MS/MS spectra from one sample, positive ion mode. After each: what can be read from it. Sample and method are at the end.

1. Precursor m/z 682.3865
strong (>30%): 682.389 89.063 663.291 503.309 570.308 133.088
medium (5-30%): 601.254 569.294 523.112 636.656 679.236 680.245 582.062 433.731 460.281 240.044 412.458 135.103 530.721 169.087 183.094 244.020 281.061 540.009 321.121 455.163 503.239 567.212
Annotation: Ion formula C28H60NO17+; adduct and structure open. This scan alone may not settle the call. RT = 2.7 min

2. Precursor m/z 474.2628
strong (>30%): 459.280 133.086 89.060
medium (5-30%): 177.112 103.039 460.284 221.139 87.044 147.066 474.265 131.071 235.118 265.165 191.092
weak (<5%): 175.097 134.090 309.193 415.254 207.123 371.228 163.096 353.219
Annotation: By mass alone: 131.071 C6H11O3+, 103.039 C4H7O3+, 89.060 C4H9O2+, 87.044 C4H7O2+. RT = 2.7 min

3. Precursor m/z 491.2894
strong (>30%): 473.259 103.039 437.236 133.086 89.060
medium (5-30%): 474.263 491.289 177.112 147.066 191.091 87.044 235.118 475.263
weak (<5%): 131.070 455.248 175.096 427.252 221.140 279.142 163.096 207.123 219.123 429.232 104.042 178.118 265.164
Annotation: Tentative composition C28H44O5P+. The call may need more than this one scan. RT = 2.8 min

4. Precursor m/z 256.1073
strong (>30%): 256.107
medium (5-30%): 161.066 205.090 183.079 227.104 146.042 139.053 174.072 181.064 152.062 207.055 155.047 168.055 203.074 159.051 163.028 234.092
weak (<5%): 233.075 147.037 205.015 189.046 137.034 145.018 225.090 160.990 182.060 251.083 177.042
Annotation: By mass alone: 168.055 C10H6N3+. RT = 2.8 min

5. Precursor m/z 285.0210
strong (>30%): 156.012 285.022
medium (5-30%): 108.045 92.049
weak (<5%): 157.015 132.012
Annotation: [M+H]+ of C10H9ClN4O2S, probably Sulfachloropyridazine, Nc1ccc(S(=O)(=O)Nc2ccc(Cl)nn2)cc1. RT = 2.8 min

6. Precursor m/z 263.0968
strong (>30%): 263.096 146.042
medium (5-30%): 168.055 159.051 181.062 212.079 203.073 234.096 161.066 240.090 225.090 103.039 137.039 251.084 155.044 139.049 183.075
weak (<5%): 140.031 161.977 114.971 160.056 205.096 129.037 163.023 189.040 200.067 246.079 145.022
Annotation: By mass alone: 155.044 C6H7N2O3+. RT = 2.8 min

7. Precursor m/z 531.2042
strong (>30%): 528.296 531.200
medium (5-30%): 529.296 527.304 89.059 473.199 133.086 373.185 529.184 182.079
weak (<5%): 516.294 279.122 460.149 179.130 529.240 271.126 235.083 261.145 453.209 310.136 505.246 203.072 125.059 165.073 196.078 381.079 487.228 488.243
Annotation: By mass alone: 89.059 C4H9O2+. RT = 2.8 min

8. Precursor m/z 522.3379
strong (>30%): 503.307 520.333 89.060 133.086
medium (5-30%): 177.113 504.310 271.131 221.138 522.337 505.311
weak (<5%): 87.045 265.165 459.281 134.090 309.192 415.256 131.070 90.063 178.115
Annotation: By mass alone: 89.060 C4H9O2+. RT = 2.8 min

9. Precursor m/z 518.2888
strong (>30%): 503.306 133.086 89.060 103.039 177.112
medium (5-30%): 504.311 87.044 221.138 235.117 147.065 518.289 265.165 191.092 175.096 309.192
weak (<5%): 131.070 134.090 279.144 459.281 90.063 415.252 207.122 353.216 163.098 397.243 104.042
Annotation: By mass alone: 103.039 C4H7O3+, 89.060 C4H9O2+, 87.044 C4H7O2+. RT = 2.8 min

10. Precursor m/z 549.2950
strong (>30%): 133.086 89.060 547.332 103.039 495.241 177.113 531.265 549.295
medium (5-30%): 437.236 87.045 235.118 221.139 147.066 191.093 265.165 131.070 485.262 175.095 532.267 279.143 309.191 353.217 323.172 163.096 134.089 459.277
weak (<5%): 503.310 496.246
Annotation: By mass alone: 131.070 C6H11O3+, 103.039 C4H7O3+, 89.060 C4H9O2+, 87.045 C4H7O2+. RT = 2.9 min

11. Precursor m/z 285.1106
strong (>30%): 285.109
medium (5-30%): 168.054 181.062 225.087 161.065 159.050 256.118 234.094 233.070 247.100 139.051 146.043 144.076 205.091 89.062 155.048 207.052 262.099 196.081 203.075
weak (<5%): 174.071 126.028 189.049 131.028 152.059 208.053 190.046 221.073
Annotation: Tentative composition C15H18NaO4+. This scan alone may not settle the call. RT = 2.9 min

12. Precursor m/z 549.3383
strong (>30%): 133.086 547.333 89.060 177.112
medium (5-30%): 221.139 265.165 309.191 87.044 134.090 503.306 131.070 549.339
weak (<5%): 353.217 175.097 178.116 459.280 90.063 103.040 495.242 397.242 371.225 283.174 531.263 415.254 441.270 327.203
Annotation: By mass alone: 131.070 C6H11O3+, 89.060 C4H9O2+, 87.044 C4H7O2+. RT = 2.9 min

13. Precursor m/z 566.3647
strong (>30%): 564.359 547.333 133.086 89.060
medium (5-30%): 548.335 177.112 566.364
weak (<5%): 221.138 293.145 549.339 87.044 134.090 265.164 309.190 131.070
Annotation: By mass alone: 89.060 C4H9O2+. RT = 2.9 min

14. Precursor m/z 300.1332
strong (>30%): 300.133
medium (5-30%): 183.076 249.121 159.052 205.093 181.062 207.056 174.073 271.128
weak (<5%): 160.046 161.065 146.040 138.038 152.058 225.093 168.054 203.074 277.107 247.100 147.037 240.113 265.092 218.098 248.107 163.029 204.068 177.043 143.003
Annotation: Tentative composition C11H19ClN7O+. This scan alone may not settle the call. RT = 2.9 min

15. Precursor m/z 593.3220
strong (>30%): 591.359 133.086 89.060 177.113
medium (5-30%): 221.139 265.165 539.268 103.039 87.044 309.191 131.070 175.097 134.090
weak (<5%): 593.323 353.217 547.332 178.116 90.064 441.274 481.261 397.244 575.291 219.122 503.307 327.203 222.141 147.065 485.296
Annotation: By mass alone: 103.039 C4H7O3+, 89.060 C4H9O2+, 87.044 C4H7O2+. RT = 3.0 min

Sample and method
Source: Homo sapiens
Instrument: maXis impact HD
Study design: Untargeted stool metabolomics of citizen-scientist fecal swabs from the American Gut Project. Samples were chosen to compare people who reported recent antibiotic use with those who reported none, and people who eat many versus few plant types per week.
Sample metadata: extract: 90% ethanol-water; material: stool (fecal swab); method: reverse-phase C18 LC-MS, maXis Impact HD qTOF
Title: American Gut Phase 1 - Metabolomics
Keywords: human, stool, fecal, metabolome
